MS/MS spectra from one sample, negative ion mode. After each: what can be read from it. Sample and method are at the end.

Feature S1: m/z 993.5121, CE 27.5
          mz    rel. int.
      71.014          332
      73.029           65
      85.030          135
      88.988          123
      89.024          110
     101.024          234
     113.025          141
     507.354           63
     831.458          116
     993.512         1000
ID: [M+HCOO]- of C43H80O22; probably CCCCCCCCC(CCCCCCCC)(COC1OC(CO)C(OC2OC(CO)C(O)C(O)C2O)C(O)C1O)COC1OC(CO)C(OC2OC(CO)C(O)C(O)C2O)C(O)C1O or a near isomer. Estimated probability 0.72.
Chance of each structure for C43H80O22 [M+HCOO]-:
  72% CCCCCCCCC(CCCCCCCC)(COC1OC(CO)C(OC2OC(CO)C(O)C(O)C2O)C(O)C1O)COC1OC(CO)C(OC2OC(CO)C(O)C(O)C2O)C(O)C1O
  28% not listed

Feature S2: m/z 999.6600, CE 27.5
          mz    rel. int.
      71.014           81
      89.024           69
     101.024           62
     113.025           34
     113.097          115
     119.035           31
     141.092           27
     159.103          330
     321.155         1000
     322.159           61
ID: Fragments with one fitting formula: 159.103 C8H15O3-, 113.097 C7H13O-, 101.024 C4H5O3-, 89.024 C3H5O3-, 71.014 C3H3O2-. Formula: undetermined. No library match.

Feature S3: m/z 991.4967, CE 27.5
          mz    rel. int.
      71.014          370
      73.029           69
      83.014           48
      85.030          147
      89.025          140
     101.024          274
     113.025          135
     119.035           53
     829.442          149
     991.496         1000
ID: Fragments with one fitting formula: 113.025 C5H5O3-, 101.024 C4H5O3-, 89.025 C3H5O3-, 85.030 C4H5O2-, 71.014 C3H3O2-. Commonly read as 113.025 (hexuronic acid or hexose fragment), 89.025 (lactate), though other structures fit. Formula: undetermined. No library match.

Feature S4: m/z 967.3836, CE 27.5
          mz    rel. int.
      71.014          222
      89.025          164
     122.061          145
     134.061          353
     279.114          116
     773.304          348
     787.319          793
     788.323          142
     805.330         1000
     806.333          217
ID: Neutral losses: C6H10O5 to 805.330, C6H12O6 to 787.319. C47H59N4O18-; most likely C47H60N4O18 as [M-H]-. No structure assigned. Likely class: Tetrapyrroles and derivatives. Estimated probability 0.87.

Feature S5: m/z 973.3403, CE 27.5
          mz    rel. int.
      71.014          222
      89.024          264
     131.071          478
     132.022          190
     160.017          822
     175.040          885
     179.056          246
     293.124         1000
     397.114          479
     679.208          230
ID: Fragments with one fitting formula: 131.071 C6H11O3-, 89.024 C3H5O3-, 71.014 C3H3O2-. Commonly read as 89.024 (lactate), though other structures fit. Formula: undetermined. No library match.

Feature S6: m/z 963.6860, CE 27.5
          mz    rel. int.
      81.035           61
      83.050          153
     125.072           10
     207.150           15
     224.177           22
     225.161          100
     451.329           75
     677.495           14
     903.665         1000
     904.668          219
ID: Neutral losses: C2H4O2 to 903.665. [M+CH3COO]- of C48H88N8O8; best candidate, uncertain: O=C1CCCCC(=O)NCCCCCCNC(=O)CCCCC(=O)NCCCCCCNC(=O)CCCCC(=O)NCCCCCCNC(=O)CCCCC(=O)NCCCCCCN1. Estimated probability 0.68.
Chance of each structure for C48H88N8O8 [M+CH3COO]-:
  68% O=C1CCCCC(=O)NCCCCCCNC(=O)CCCCC(=O)NCCCCCCNC(=O)CCCCC(=O)NCCCCCCNC(=O)CCCCC(=O)NCCCCCCN1
  32% not listed

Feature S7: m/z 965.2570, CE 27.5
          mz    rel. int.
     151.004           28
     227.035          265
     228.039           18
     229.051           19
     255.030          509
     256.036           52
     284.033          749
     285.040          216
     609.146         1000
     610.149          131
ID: Ion formula probably C43H49O25-. Estimated probability 0.65.

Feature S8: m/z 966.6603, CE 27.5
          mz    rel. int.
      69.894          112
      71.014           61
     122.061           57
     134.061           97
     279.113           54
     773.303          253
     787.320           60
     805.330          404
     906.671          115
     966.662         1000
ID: Fragments with one fitting formula: 122.061 C7H8NO-, 71.014 C3H3O2-. Formula: undetermined. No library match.

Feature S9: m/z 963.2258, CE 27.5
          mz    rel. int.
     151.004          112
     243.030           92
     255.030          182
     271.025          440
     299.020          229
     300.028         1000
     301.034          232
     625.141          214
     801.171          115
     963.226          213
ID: C39H47O28-; most likely C39H48O28 as [M-H]-. No structure assigned. Likely class: Flavonoids. Estimated probability 0.89.

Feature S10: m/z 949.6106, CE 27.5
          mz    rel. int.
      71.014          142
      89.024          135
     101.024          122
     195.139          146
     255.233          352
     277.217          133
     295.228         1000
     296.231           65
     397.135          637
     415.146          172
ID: Fragments with one fitting formula: 101.024 C4H5O3-, 89.024 C3H5O3-, 71.014 C3H3O2-. Formula: undetermined. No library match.

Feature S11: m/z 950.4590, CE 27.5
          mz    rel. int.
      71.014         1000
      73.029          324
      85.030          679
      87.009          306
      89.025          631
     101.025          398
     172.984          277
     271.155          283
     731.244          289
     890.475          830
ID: Fragments with one fitting formula: 101.025 C4H5O3-, 89.025 C3H5O3-, 85.030 C4H5O2-, 73.029 C3H5O2-, 71.014 C3H3O2-. Commonly read as 89.025 (lactate), though other structures fit. Formula: undetermined. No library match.

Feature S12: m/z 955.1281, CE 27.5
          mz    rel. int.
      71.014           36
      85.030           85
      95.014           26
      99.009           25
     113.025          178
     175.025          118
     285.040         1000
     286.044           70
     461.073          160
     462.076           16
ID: Fragments with one fitting formula: 113.025 C5H5O3-, 85.030 C4H5O2-. Commonly read as 113.025 (hexuronic acid or hexose fragment), though other structures fit. Formula: undetermined. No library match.

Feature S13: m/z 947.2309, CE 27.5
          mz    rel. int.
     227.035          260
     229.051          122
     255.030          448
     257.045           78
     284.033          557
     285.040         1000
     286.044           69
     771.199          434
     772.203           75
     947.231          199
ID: Neutral losses: C6H8O6 to 771.199. C39H47O27-; most likely C39H48O27 as [M-H]-. No structure assigned. Likely class: Flavonoids. Estimated probability 0.89.

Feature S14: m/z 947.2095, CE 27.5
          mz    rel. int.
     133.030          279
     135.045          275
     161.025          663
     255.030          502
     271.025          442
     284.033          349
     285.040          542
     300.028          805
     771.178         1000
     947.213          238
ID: Neutral losses: C6H8O6 to 771.178. C42H43O25-; most likely C42H44O25 as [M-H]-. No structure assigned. Likely class: Flavonoids. Estimated probability 0.89.

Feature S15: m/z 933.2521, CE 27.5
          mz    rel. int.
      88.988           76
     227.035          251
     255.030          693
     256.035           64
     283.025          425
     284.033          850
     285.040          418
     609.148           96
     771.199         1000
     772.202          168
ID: Neutral losses: C6H10O5 to 771.199. Tentatively O=c1c(OC2OC(CO)C(O)C(O)C2OC2OC(CO)C(O)C(O)C2O)c(-c2ccc(O)cc2)oc2cc(OC3OC(CO)C(O)C(O)C3OC3OC(CO)C(O)C(O)C3O)cc(O)c12 or a related isomer (C39H50O26, [M-H]-). Likely class: Flavonoids. Estimated probability 0.52.

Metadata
Source given for the study: Allium macrostemon
Acquired on: Q Exactive
Study: Reference metabolome of Allium macrostemon, several tissues, redundant spectra removed
